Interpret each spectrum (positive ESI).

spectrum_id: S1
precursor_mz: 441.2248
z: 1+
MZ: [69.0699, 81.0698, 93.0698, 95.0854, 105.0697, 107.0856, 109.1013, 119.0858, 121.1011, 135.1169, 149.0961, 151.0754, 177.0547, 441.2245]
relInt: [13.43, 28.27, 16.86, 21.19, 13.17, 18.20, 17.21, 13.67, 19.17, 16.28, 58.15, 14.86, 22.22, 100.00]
label: ["C5H9+", "C6H9+", "C7H9+", "C7H11+", "C8H9+", "C8H11+", "C8H13+", "C9H11+", "C9H13+", "C10H15+", "C10H13O+", "C9H11O2+", "C10H9O3+", "C24H34NaO6+ (precursor)"]
Assignment: Ion C24H34NaO6+, likely [M+Na]+ of C24H34O6; structure open. This scan alone may not settle the call. Retention 7.5 min.

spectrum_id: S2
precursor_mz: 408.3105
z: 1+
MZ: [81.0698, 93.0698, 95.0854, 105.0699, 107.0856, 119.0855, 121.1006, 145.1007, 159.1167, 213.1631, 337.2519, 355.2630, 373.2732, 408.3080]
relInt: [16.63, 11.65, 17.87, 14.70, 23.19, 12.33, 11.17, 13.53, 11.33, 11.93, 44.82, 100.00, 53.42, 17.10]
label: ["C6H9+", "C7H9+", "C7H11+", "C8H9+", "C8H11+", "C9H11+", "C9H13+", "C11H13+", "C12H15+", "C16H21+ (C8H21NO4 lost)", "C24H33O+ (H9NO3 lost)", "C24H35O2+ (2 H2O + NH3 lost)", "C24H37O3+ (H2O + NH3 lost)", "C24H42NO4+ (precursor)"]
Assignment: [M+NH4]+ of C24H38O4; a weak lead is 7alpha-hydroxy-3-oxo-5beta-cholan-24-oate, CC(CCC(=O)O)C1CCC2C3C(O)CC4CC(=O)CCC4(C)C3CCC12C or something close to it. Class: Steroids and steroid derivatives. Retention 7.5 min.
Structure candidates for C24H38O4 [M+NH4]+, most likely first: 12alpha-hydroxy-3-oxo-5beta-cholan-24-oate, CC(CCC(=O)O)C1CCC2C3CCC4CC(=O)CCC4(C)C3CC(O)C12C (21%); 7alpha-hydroxy-3-oxo-5beta-cholan-24-oate, CC(CCC(=O)O)C1CCC2C3C(O)CC4CC(=O)CCC4(C)C3CCC12C (20%); 6beta-Hydroxy-3-oxo-5beta-cholan-24-oic Acid, CC(CCC(=O)O)C1CCC2C3CC(O)C4CC(=O)CCC4(C)C3CCC12C (5%); other (54%)

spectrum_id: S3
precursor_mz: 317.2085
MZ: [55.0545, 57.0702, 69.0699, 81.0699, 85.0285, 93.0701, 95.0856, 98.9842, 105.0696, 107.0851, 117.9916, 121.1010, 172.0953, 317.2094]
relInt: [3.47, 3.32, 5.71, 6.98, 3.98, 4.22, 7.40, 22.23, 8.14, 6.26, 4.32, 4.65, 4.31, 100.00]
label: ["C4H7+", "C4H9+", "C5H9+", "C6H9+", "C4H5O2+", "C7H9+", "C7H11+", null, "C8H9+", "C8H11+", null, "C9H13+ (C9H17NaO3 lost)", null, "C18H30NaO3+ (precursor)"]
Assignment: Ion C18H30NaO3+, likely [M+Na]+ of C18H30O3; structure open. Another ion of the same compound would help confirm this. Retention 7.5 min.

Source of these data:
Organism or sample type: Mus musculus
Instrument: Q Exactive
Material: feces
Genotype: wild type
Extract: 70% methanol
Title: BAAT knockout mouse metabolome
